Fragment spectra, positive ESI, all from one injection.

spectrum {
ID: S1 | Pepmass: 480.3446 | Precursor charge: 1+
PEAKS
MZ:86.0970, intensity:146, ion:C5H12N+
MZ:104.1074, intensity:35
MZ:125.0001, intensity:51, ion:C2H6O4P+
MZ:184.0734, intensity:1000, ion:C5H15NO4P+
MZ:242.1151, intensity:40
MZ:297.2787, intensity:92
MZ:480.3452, intensity:394, ion:C24H51NO6P+ precursor
}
Ion C24H51NO6P+, likely [M+H]+ of C24H50NO6P; structure open. RT = 6.2 min

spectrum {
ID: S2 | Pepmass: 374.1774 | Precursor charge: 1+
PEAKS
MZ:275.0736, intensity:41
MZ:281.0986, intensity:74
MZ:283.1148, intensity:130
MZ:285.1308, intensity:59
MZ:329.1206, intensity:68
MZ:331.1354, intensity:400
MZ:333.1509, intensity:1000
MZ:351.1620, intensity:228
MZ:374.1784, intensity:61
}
Likely metal adduct ion. RT = 6.2 min

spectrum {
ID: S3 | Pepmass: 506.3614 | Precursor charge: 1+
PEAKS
MZ:86.0970, intensity:111, ion:C5H12N+
MZ:125.0001, intensity:47, ion:C2H6O4P+
MZ:184.0734, intensity:1000, ion:C5H15NO4P+
MZ:506.3611, intensity:107, ion:C26H53NO6P+ precursor
}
A weak lead: LPC O-18:2, C26H52NO6P, [M+H]+. RT = 6.3 min

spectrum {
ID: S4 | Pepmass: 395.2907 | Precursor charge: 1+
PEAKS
MZ:81.0705, intensity:107, ion:C6H9+
MZ:83.0860, intensity:47, ion:C6H11+
MZ:87.0559, intensity:446, ion:C3H7N2O+
MZ:88.0399, intensity:825, ion:C3H6NO2+
MZ:90.0555, intensity:49, ion:C3H8NO2+
MZ:95.0861, intensity:96, ion:C7H11+
MZ:109.1017, intensity:60, ion:C8H13+
MZ:116.0344, intensity:57, ion:C4H6NO3+
MZ:133.0609, intensity:1000, ion:C4H9N2O3+
MZ:350.2702, intensity:82, ion:C21H36NO3+
}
A weak lead: FA 18:2 amide of asparagine, C22H38N2O4, [M+H]+. RT = 6.3 min

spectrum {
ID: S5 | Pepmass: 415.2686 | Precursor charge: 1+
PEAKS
MZ:81.0705, intensity:555, ion:C6H9+
MZ:83.0861, intensity:495, ion:C6H11+
MZ:85.0290, intensity:319, ion:C4H5O2+
MZ:85.1018, intensity:424, ion:C6H13+
MZ:95.0861, intensity:930, ion:C7H11+
MZ:97.1016, intensity:348, ion:C7H13+
MZ:109.1016, intensity:569, ion:C8H13+
MZ:123.1171, intensity:258, ion:C9H15+
MZ:141.0183, intensity:625, ion:C6H5O4+
MZ:239.2372, intensity:1000, ion:C16H31O+
}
Tentatively Ascorbyl palmitate, CCCCCCCCCCCCCCCC(=O)OCC(O)C1OC(=O)C(O)=C1O or a related isomer (C22H38O7, [M+H]+). Class: Fatty Acyls. RT = 6.5 min.
Structure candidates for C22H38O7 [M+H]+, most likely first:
Ascorbyl palmitate, CCCCCCCCCCCCCCCC(=O)OCC(O)C1OC(=O)C(O)=C1O 0.69
CCCCCCCCCCCCCCCC(=O)OC1=C(O)C(=O)OC1C(O)CO 0.09
CCCCCCCCCCCCCCCC(=O)OC(CO)C1OC(=O)C(O)=C1O 0.09
not listed 0.13

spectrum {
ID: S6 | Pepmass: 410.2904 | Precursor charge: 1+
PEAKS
MZ:81.0704, intensity:101, ion:C6H9+
MZ:84.0450, intensity:433, ion:C4H6NO+
MZ:93.0709, intensity:39
MZ:95.0861, intensity:89, ion:C7H11+
MZ:97.1016, intensity:38
MZ:102.0554, intensity:247, ion:C4H8NO2+
MZ:109.1018, intensity:58, ion:C8H13+
MZ:130.0501, intensity:913, ion:C5H8NO3+
MZ:148.0605, intensity:1000, ion:C5H10NO4+
MZ:263.2374, intensity:51, ion:C18H31O+
}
Ion C23H40NO5+, likely [M+H]+ of C23H39NO5; structure open. RT = 6.5 min

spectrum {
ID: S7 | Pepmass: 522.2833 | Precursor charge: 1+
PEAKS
MZ:81.0706, intensity:195, ion:C6H9+
MZ:88.0399, intensity:655, ion:C3H6NO2+
MZ:95.0861, intensity:215, ion:C7H11+
MZ:98.9848, intensity:141, ion:H4O4P+
MZ:106.0503, intensity:383, ion:C3H8NO3+
MZ:155.0105, intensity:262, ion:C3H8O5P+
MZ:184.0734, intensity:120, ion:C5H15NO4P+
MZ:245.2263, intensity:102, ion:C18H29+
MZ:263.2371, intensity:221, ion:C18H31O+
MZ:337.2738, intensity:1000, ion:C21H37O3+
}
A weak lead: LPS 18:2, C24H44NO9P, [M+H]+. RT = 6.5 min

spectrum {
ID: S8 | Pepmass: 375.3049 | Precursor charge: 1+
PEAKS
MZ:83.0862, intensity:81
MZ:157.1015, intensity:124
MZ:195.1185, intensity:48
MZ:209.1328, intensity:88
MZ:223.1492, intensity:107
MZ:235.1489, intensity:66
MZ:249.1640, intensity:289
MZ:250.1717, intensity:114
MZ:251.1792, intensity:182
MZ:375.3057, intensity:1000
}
Small ions: 157.1015 C12H13+, 83.0862 C6H11+. RT = 6.6 min

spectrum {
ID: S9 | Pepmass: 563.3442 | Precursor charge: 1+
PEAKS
MZ:81.0341, intensity:566, ion:C5H5O+
MZ:81.0706, intensity:434, ion:C6H9+
MZ:85.0291, intensity:569, ion:C4H5O2+
MZ:95.0861, intensity:619, ion:C7H11+
MZ:97.0289, intensity:826, ion:C5H5O2+
MZ:109.0288, intensity:619, ion:C6H5O2+
MZ:109.1016, intensity:335, ion:C8H13+
MZ:127.0393, intensity:1000, ion:C6H7O3+
MZ:239.2372, intensity:769, ion:C16H31O+
MZ:383.2802, intensity:945, ion:C22H39O5+
}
Tentatively alpha,alpha'-Trehalose 6-palmitate, CCCCCCCCCCCCCCCC(=O)OCC1OC(OC2OC(CO)C(O)C(O)C2O)C(O)C(O)C1O or a related isomer (C28H52O12, [M+H-H2O]+). RT = 6.8 min.
Structure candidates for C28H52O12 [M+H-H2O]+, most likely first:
alpha,alpha'-Trehalose 6-palmitate, CCCCCCCCCCCCCCCC(=O)OCC1OC(OC2OC(CO)C(O)C(O)C2O)C(O)C(O)C1O 0.09
CCCCCCCCCCCCCCCC(=O)OCC1OC(OC2C(CO)OC(O)C(O)C2O)C(O)C(O)C1O 0.04
CCCCCCCCCCCCCCCC(=O)OC1C(OC2C(CO)OC(O)C(O)C2O)OC(CO)C(O)C1O 0.04
CCCCCCCCCCCCCCCC(=O)OC1C(CO)OC(OC2C(CO)OC(O)C(O)C2O)C(O)C1O 0.04
not listed 0.79

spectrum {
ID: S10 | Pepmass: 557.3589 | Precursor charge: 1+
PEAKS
MZ:84.0450, intensity:49, ion:C4H6NO+
MZ:102.0556, intensity:36
MZ:120.0811, intensity:1000, ion:C8H10N+
MZ:130.0502, intensity:68, ion:C5H8NO3+
MZ:148.0605, intensity:199, ion:C5H10NO4+
MZ:382.3110, intensity:130, ion:C26H40NO+
}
Best ion formula, uncertain: C32H49N2O6+. RT = 6.9 min

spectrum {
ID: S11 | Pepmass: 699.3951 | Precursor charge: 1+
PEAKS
MZ:85.0290, intensity:410, ion:C4H5O2+
MZ:97.0289, intensity:256, ion:C5H5O2+
MZ:127.0392, intensity:332, ion:C6H7O3+
MZ:137.0598, intensity:1000, ion:C8H9O2+
MZ:149.0598, intensity:562, ion:C9H9O2+
MZ:161.0601, intensity:381, ion:C10H9O2+
MZ:179.0704, intensity:280, ion:C10H11O3+
MZ:227.0709, intensity:267, ion:C14H11O3+
MZ:245.0808, intensity:426, ion:C14H13O4+
MZ:263.0912, intensity:402
}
Best ion formula, uncertain: C36H59O13+. RT = 7.1 min

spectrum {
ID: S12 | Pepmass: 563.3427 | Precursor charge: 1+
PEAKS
MZ:81.0342, intensity:545, ion:C5H5O+
MZ:81.0705, intensity:392, ion:C6H9+
MZ:85.0290, intensity:654, ion:C4H5O2+
MZ:95.0861, intensity:601, ion:C7H11+
MZ:97.0289, intensity:715, ion:C5H5O2+
MZ:109.0289, intensity:623, ion:C6H5O2+
MZ:127.0392, intensity:1000, ion:C6H7O3+
MZ:239.2367, intensity:680
MZ:383.2791, intensity:901, ion:C22H39O5+
MZ:401.2902, intensity:398, ion:C22H41O6+
}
Tentatively alpha,alpha'-Trehalose 6-palmitate, CCCCCCCCCCCCCCCC(=O)OCC1OC(OC2OC(CO)C(O)C(O)C2O)C(O)C(O)C1O or a related isomer (C28H52O12, [M+H-H2O]+). RT = 7.1 min.
Structure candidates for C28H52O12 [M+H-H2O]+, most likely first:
alpha,alpha'-Trehalose 6-palmitate, CCCCCCCCCCCCCCCC(=O)OCC1OC(OC2OC(CO)C(O)C(O)C2O)C(O)C(O)C1O 0.09
CCCCCCCCCCCCCCCC(=O)OCC1OC(OC2C(CO)OC(O)C(O)C2O)C(O)C(O)C1O 0.04
CCCCCCCCCCCCCCCC(=O)OC1C(OC2C(CO)OC(O)C(O)C2O)OC(CO)C(O)C1O 0.04
CCCCCCCCCCCCCCCC(=O)OC1C(CO)OC(OC2C(CO)OC(O)C(O)C2O)C(O)C1O 0.04
not listed 0.79

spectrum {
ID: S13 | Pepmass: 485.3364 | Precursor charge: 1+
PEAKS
MZ:86.0971, intensity:127, ion:C5H12N+
MZ:120.0811, intensity:1000, ion:C8H10N+
MZ:382.3109, intensity:160, ion:C26H40NO+
}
Ion C29H45N2O4+, likely [M+H]+ of C29H44N2O4; structure open. Class: Carboxylic acids and derivatives. RT = 7.1 min.
Structure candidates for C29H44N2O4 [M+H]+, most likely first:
CCCCCC=CCC=CCCCCCCCC(=O)NCC(=O)NC(Cc1ccccc1)C(=O)O (in silico) 0.11
CCCCCC=CCC=CCCCCCCCC(=O)NC(Cc1ccccc1)C(=O)NCC(=O)O (in silico) 0.06
not listed 0.83

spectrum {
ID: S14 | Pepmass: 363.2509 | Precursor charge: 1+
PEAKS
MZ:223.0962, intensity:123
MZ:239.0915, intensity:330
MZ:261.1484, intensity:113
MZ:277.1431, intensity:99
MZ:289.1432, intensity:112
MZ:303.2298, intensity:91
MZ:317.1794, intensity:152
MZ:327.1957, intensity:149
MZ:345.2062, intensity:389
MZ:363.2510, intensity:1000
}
Precursor loses C2H4O2 to 303.2298. RT = 7.2 min

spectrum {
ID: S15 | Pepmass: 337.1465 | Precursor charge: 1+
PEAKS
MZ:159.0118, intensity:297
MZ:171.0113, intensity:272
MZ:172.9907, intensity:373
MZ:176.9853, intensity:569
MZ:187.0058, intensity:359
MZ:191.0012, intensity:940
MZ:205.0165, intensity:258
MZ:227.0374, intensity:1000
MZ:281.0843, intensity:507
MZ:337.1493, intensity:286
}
Precursor loses C4H8 to 281.0843. RT = 7.2 min

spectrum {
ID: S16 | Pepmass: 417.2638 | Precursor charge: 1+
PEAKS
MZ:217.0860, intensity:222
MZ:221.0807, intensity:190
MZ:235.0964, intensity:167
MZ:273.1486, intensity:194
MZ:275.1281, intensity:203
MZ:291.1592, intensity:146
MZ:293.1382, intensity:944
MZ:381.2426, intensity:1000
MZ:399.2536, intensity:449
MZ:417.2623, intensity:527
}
Precursor loses H2O to 399.2536. RT = 7.2 min

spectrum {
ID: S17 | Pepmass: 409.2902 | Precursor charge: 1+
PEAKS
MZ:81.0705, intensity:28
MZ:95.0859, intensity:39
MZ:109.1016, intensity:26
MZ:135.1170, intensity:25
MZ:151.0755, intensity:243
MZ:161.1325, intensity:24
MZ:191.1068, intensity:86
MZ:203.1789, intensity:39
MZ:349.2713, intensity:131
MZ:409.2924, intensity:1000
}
Precursor loses C2H4O2 to 349.2713. Small ions: 161.1325 C12H17+, 135.1170 C10H15+, 109.1016 C8H13+, 95.0859 C7H11+, 81.0705 C6H9+. Tentative formulas, best first: C19H41N2O7+, score 0.18. RT = 7.4 min

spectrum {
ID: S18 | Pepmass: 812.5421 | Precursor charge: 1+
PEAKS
MZ:86.0971, intensity:376, ion:C5H12N+
MZ:125.0004, intensity:50, ion:C2H6O4P+
MZ:146.9822, intensity:122
MZ:184.0735, intensity:1000, ion:C5H15NO4P+
MZ:629.4756, intensity:578, ion:C32H70O9P+
MZ:753.4689, intensity:333
MZ:812.5361, intensity:117
}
Tentatively CCCCCC=CCC1OC1CCCCCCCC(=O)OC(COC(=O)CCCCCCCCc1oc(CCC)c(C)c1C)COP(=O)([O-])OCC[N+](C)(C)C or a related isomer (C44H78NO10P, [M+H]+). Class: Glycerophospholipids. RT = 7.5 min

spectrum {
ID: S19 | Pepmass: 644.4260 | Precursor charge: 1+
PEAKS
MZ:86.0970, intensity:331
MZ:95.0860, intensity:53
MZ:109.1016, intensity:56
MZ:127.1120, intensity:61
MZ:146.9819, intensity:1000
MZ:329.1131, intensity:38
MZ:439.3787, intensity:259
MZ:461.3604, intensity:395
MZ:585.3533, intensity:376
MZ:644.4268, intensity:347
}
Precursor loses C3H9N to 585.3533. Tentative formulas, best first: C32H64NNaO8P+, score 0.86. The first would be C32H64NO8P as [M+Na]+. If C32H64NNaO8P+: peaks explained: 585.3533 C29H55NaO8P+, 461.3604 C27H50NaO4+, 146.9819 C2H5NaO4P+, 127.1120 C8H15O+, 109.1016 C8H13+, 95.0860 C7H11+, 86.0970 C5H12N+. RT = 7.5 min

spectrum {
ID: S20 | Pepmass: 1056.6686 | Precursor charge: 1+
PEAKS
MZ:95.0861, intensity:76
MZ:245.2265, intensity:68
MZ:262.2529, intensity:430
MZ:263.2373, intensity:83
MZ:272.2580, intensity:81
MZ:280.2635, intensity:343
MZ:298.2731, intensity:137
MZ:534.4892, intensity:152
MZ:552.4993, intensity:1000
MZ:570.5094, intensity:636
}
Small ions: 95.0861 C7H11+. RT = 7.5 min

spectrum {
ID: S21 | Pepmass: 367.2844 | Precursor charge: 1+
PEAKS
MZ:81.0705, intensity:846, ion:C6H9+
MZ:93.0703, intensity:208, ion:C7H9+
MZ:95.0860, intensity:1000, ion:C7H11+
MZ:109.1016, intensity:418, ion:C8H13+
MZ:123.1171, intensity:254, ion:C9H15+
MZ:135.1171, intensity:212, ion:C10H15+
MZ:137.1325, intensity:191, ion:C10H17+
MZ:243.2105, intensity:234
MZ:261.2218, intensity:241, ion:C18H29O+
MZ:279.2323, intensity:255, ion:C18H31O2+
}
Ion C22H39O4+, likely [M+H]+ of C22H38O4; structure open. Class: Fatty Acyls. RT = 7.6 min

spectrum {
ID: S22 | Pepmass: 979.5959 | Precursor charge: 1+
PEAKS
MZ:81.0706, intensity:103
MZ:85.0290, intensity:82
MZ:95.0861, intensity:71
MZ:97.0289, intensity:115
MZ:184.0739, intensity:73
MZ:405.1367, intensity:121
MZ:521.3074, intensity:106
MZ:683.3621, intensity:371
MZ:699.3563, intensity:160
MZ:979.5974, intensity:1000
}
Small ions: 97.0289 C5H5O2+, 95.0861 C7H11+, 85.0290 C4H5O2+, 81.0706 C6H9+. RT = 7.7 min

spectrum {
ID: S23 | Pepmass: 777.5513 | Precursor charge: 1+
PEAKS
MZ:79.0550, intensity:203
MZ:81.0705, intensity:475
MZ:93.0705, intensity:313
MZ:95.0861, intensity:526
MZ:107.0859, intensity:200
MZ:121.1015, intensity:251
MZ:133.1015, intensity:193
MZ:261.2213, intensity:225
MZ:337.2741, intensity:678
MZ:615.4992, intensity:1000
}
Precursor loses C6H10O5 to 615.4992. Small ions: 133.1015 C10H13+, 107.0859 C8H11+, 95.0861 C7H11+, 93.0705 C7H9+, 81.0705 C6H9+, 79.0550 C6H7+. RT = 7.7 min

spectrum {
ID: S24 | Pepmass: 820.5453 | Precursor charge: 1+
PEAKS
MZ:81.0696, intensity:85, ion:C6H9+
MZ:86.0970, intensity:487, ion:C5H12N+
MZ:93.0703, intensity:38
MZ:95.0861, intensity:66, ion:C7H11+
MZ:146.9818, intensity:556, ion:C2H5NaO4P+
MZ:184.0733, intensity:45
MZ:637.4803, intensity:1000
MZ:761.4728, intensity:304, ion:C41H71NaO9P+
MZ:820.5464, intensity:192, ion:C44H80NNaO9P+ precursor
}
Ion C44H80NNaO9P+, likely [M+Na]+ of C44H80NO9P; structure open. RT = 7.7 min

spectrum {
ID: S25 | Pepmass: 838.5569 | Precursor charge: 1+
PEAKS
MZ:86.0971, intensity:474, ion:C5H12N+
MZ:95.0861, intensity:42, ion:C7H11+
MZ:146.9816, intensity:160, ion:C2H5NaO4P+
MZ:184.0734, intensity:120
MZ:287.7821, intensity:31
MZ:655.4905, intensity:1000
MZ:723.7261, intensity:31
MZ:779.4833, intensity:481, ion:C41H73NaO10P+
MZ:838.5539, intensity:187, ion:C44H82NNaO10P+ precursor
}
Best ion formula, uncertain: C44H82NNaO10P+. Another ion of the same compound would help confirm this. RT = 7.7 min

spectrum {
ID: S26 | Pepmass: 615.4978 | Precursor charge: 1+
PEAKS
MZ:81.0705, intensity:203, ion:C6H9+
MZ:93.0705, intensity:125, ion:C7H9+
MZ:95.0860, intensity:214, ion:C7H11+
MZ:107.0860, intensity:118, ion:C8H11+
MZ:109.1017, intensity:120, ion:C8H13+
MZ:119.0858, intensity:117, ion:C9H11+
MZ:121.1014, intensity:152
MZ:133.1015, intensity:123, ion:C10H13+
MZ:597.4916, intensity:141, ion:C39H65O4+
MZ:615.4998, intensity:1000, ion:C39H67O5+ precursor
}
Ion C39H67O5+, likely [M+H]+ of C39H66O5; structure open. Class: Glycerolipids. RT = 7.7 min

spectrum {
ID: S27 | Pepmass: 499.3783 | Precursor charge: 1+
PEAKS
MZ:111.0445, intensity:107, ion:C6H7O2+
MZ:123.0443, intensity:791, ion:C7H7O2+
MZ:499.3787, intensity:1000, ion:C32H51O4+ precursor
}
Best ion formula, uncertain: C32H51O4+. RT = 7.8 min

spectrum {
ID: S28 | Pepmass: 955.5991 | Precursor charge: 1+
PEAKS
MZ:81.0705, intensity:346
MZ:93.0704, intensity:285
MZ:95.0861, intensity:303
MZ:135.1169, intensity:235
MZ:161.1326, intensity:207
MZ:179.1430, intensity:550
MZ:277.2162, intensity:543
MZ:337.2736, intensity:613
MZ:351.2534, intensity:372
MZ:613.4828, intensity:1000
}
Small ions: 161.1326 C12H17+, 135.1169 C10H15+, 95.0861 C7H11+, 93.0704 C7H9+, 81.0705 C6H9+. RT = 7.8 min

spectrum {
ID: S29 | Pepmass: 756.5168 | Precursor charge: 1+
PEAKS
MZ:79.0549, intensity:146, ion:C6H7+
MZ:81.0705, intensity:225, ion:C6H9+
MZ:91.0547, intensity:86, ion:C7H7+
MZ:93.0704, intensity:180, ion:C7H9+
MZ:95.0860, intensity:216, ion:C7H11+
MZ:107.0858, intensity:100, ion:C8H11+
MZ:121.1014, intensity:113
MZ:135.1169, intensity:93, ion:C10H15+
MZ:317.2473, intensity:118
MZ:597.4879, intensity:1000
}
Best ion formula, uncertain: C41H75NO9P+. RT = 7.8 min

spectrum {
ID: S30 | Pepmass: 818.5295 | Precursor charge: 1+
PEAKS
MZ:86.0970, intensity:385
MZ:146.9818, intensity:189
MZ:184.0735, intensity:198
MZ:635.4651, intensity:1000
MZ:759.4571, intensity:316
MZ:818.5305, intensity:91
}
Precursor loses C3H9N to 759.4571. Small ions: 86.0970 C5H12N+. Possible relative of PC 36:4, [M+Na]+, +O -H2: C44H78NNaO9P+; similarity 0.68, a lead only. RT = 7.9 min

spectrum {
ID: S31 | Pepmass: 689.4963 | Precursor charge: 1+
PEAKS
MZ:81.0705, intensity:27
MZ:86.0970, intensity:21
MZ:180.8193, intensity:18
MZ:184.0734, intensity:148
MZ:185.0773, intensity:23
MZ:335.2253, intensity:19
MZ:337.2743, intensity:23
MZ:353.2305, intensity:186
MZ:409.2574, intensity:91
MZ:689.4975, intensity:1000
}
Small ions: 86.0970 C5H12N+, 81.0705 C6H9+. RT = 7.9 min

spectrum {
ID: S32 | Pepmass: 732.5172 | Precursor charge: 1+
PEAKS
MZ:81.0706, intensity:114, ion:C6H9+
MZ:93.0704, intensity:113, ion:C7H9+
MZ:95.0861, intensity:149, ion:C7H11+
MZ:107.0861, intensity:64, ion:C8H11+
MZ:109.1017, intensity:59, ion:C8H13+
MZ:121.1015, intensity:56
MZ:135.1170, intensity:59, ion:C10H15+
MZ:313.2741, intensity:59, ion:C19H37O3+
MZ:317.2479, intensity:127, ion:C21H33O2+
MZ:573.4882, intensity:1000, ion:C37H65O4+
}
Best ion formula, uncertain: C39H75NO9P+. Class: Glycerophospholipids. RT = 8.0 min

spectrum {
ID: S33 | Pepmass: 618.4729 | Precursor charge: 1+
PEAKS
MZ:95.0861, intensity:298, ion:C7H11+
MZ:109.1016, intensity:254, ion:C8H13+
MZ:135.1169, intensity:308, ion:C10H15+
MZ:138.0551, intensity:846, ion:C7H8NO2+
MZ:147.1168, intensity:399, ion:C11H15+
MZ:161.1324, intensity:343, ion:C12H17+
MZ:168.0656, intensity:275, ion:C8H10NO3+
MZ:186.0764, intensity:307, ion:C8H12NO4+
MZ:204.0868, intensity:653, ion:C8H14NO5+
MZ:397.3827, intensity:1000
}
Ion C37H64NO6+, likely [M+H]+ of C37H63NO6; structure open. Class: Steroids and steroid derivatives. RT = 8.0 min.
Structure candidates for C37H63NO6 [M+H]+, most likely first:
CCC(CCC(C)C1CCC2C3CC=C4CC(OC5OC(CO)C(O)C(O)C5NC(C)=O)CCC4(C)C3CCC12C)C(C)C 0.21
not listed 0.79

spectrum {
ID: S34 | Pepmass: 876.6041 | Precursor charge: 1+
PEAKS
MZ:95.0860, intensity:34
MZ:121.1014, intensity:35
MZ:233.2261, intensity:32
MZ:245.2265, intensity:34
MZ:250.2531, intensity:79, ion:C17H32N+
MZ:262.2530, intensity:1000, ion:C18H32N+
MZ:272.2587, intensity:45, ion:C16H34NO2+
MZ:280.2632, intensity:89
MZ:516.4775, intensity:171, ion:C34H62NO2+
MZ:534.4883, intensity:218, ion:C34H64NO3+
}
A weak lead: Hex2Cer 34:2;O3, C46H85NO14, [M+H]+. RT = 8.0 min

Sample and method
Species: Mus musculus
Acquired on: Q Exactive
Extract: methanol-water (4:1)
Method: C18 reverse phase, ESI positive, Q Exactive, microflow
Material: feces
Title: 09182020 Mouse diet study microflow
Keywords: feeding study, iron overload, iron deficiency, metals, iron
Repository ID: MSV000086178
